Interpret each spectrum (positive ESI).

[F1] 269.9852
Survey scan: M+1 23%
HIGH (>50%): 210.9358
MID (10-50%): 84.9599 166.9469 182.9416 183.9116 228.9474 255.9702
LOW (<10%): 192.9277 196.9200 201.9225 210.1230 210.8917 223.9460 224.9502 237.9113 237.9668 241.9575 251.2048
Reads as inorganic or metal-containing ion. Elutes at 13.3 min. Collision energy 32.

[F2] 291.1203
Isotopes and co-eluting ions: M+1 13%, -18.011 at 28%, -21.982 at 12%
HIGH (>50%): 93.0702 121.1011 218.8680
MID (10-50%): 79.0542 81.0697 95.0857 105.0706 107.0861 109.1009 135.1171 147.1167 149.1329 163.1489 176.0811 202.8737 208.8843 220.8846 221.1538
By mass alone: 149.1329 C11H17+, 147.1167 C11H15+, 135.1171 C10H15+, 121.1011 C9H13+, 109.1009 C8H13+, 107.0861 C8H11+, 95.0857 C7H11+, 93.0702 C7H9+, 81.0697 C6H9+, 79.0542 C6H7+. No confident formula. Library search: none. Elutes at 13.3 min. Collision energy 32.

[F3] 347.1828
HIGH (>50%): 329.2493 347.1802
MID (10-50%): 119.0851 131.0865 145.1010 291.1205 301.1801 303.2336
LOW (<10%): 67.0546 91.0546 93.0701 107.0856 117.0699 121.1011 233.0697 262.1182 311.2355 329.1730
By mass alone: 145.1010 C11H13+, 121.1011 C9H13+, 119.0851 C9H11+, 117.0699 C9H9+, 107.0856 C8H11+, 93.0701 C7H9+, 91.0546 C7H7+, 67.0546 C5H7+. No confident formula. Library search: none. The spectrum may be mixed. Elutes at 13.3 min. Collision energy 32.

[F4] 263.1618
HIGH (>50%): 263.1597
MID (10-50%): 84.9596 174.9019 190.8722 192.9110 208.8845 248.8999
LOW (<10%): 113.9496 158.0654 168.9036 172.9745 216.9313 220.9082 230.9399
Reads as inorganic or metal-containing ion. The spectrum may be mixed. Elutes at 13.3 min. Collision energy 32.

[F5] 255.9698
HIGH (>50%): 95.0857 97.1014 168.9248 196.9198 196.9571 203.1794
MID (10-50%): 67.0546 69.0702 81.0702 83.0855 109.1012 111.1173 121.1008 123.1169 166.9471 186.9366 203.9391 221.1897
Reads as inorganic or metal-containing ion. This scan alone may not settle the call. The spectrum may be mixed. Elutes at 13.3 min. Collision energy 32.

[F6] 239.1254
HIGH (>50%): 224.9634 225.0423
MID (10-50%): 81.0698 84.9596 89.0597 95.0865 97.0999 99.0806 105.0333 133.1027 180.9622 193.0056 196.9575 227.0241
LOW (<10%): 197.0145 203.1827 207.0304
Reads as metal adduct ion. The spectrum may be mixed. Elutes at 13.3 min. Collision energy 32.

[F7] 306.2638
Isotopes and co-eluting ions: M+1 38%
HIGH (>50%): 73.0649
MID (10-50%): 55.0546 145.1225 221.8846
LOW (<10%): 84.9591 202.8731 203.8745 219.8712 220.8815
Tentative composition C16H36NO4+. This ion alone may not settle the call. Elutes at 13.3 min. Collision energy 32.
Peaks: 55.0546 C4H7+ | 73.0649 C4H9O+ | 145.1225 C8H17O2+

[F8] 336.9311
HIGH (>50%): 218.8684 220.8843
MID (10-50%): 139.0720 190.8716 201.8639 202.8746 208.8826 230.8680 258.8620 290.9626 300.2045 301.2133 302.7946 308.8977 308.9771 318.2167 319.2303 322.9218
Reads as inorganic or metal-containing ion. The spectrum may be mixed. Elutes at 13.3 min. Collision energy 32.

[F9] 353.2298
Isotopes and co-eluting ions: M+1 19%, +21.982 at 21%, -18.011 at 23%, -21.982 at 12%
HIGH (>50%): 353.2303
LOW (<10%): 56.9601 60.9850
Tentative composition C18H34NaO5+. This scan alone may not settle the call. Elutes at 13.4 min. Collision energy 32.

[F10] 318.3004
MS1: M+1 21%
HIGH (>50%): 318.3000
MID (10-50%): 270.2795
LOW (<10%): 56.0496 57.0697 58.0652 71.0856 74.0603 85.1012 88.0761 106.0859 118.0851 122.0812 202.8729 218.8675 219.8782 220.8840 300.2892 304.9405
Likely formula C18H39NO3 ([M+H]+, ion C18H40NO3+). Elutes at 13.4 min. Collision energy 32.
Structure candidates for C18H39NO3 [M+H]+, most likely first: 0.43 N,N-bis(2-hydroxyethyl)tetradecan-1-amine oxide, CCCCCCCCCCCCCC[N+]([O-])(CCO)CCO | 0.57 something else
Peaks: 56.0496 C3H6N+ | 57.0697 C4H9+ | 58.0652 C3H8N+ | 71.0856 C5H11+ | 74.0603 C3H8NO+ | 85.1012 C6H13+ | 88.0761 C4H10NO+ | 106.0859 C4H12NO2+ | 122.0812 C4H12NO3+ | 270.2795 C17H36NO+ (loss of CH4O2) | 300.2892 C18H38NO2+ (loss of H2O) | 318.3000 C18H40NO3+ precursor

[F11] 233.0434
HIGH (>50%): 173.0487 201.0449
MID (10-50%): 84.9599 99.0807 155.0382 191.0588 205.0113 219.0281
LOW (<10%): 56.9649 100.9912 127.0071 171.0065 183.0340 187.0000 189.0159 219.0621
No confident formula. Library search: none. The spectrum may be mixed. Elutes at 13.4 min. Collision energy 32.

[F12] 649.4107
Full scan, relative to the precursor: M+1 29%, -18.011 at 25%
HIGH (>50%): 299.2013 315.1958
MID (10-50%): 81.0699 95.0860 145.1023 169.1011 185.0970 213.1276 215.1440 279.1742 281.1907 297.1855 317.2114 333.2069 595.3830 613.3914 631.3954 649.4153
Tentative composition C40H57O7+. This scan alone may not settle the call. Elutes at 13.4 min. Collision energy 32.
Peaks: 81.0699 C6H9+ | 95.0860 C7H11+ | 145.1023 C11H13+ | 169.1011 C13H13+ | 185.0970 C13H13O+ | 213.1276 C15H17O+ | 215.1440 C15H19O+ | 279.1742 C20H23O+ | 281.1907 C20H25O+ | 297.1855 C20H25O2+ | 299.2013 C20H27O2+ | 315.1958 C20H27O3+ | 317.2114 C20H29O3+ | 333.2069 C20H29O4+ | 613.3914 C40H53O5+ (loss of 2 H2O) | 649.4153 C40H57O7+ precursor

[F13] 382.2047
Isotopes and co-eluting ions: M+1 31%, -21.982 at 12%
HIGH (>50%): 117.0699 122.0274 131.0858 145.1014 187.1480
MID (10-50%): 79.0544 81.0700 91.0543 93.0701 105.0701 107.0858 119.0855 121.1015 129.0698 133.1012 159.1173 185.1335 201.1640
Likely formula C20H31NO4S ([M+H]+, ion C20H32NO4S+). Likely class: Carboxylic acids and derivatives. Elutes at 13.4 min. Collision energy 32.
Peaks: 79.0544 C6H7+ | 81.0700 C6H9+ | 91.0543 C7H7+ | 93.0701 C7H9+ | 105.0701 C8H9+ | 107.0858 C8H11+ | 117.0699 C9H9+ | 119.0855 C9H11+ | 121.1015 C9H13+ | 122.0274 C3H8NO2S+ | 129.0698 C10H9+ | 131.0858 C10H11+ | 133.1012 C10H13+ | 145.1014 C11H13+ | 159.1173 C12H15+ | 185.1335 C14H17+ | 187.1480 C14H19+ | 201.1640 C15H21+

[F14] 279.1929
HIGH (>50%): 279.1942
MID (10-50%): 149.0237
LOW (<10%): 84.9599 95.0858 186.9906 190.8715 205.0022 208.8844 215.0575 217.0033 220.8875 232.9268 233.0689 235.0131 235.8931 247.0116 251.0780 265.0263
Tentative composition C15H28NaO3+. This ion alone may not settle the call. The spectrum may be mixed. Elutes at 13.4 min. Collision energy 32.

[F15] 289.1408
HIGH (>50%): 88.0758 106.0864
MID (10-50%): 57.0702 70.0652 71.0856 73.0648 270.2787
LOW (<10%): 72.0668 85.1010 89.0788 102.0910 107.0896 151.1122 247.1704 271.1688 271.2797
By mass alone: 151.1122 C10H15O+, 106.0864 C4H12NO2+, 88.0758 C4H10NO+, 85.1010 C6H13+, 73.0648 C4H9O+, 71.0856 C5H11+, 70.0652 C4H8N+, 57.0702 C4H9+. No confident formula. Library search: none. The spectrum may be mixed. Elutes at 13.4 min. Collision energy 32.

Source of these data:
Source: Homo sapiens
Acquired on: Thermo Q Exactive HF-X Orbitrap
Birth outcome: Not-live birth
Clinical group: low semen quality
Material: seminal plasma
Sample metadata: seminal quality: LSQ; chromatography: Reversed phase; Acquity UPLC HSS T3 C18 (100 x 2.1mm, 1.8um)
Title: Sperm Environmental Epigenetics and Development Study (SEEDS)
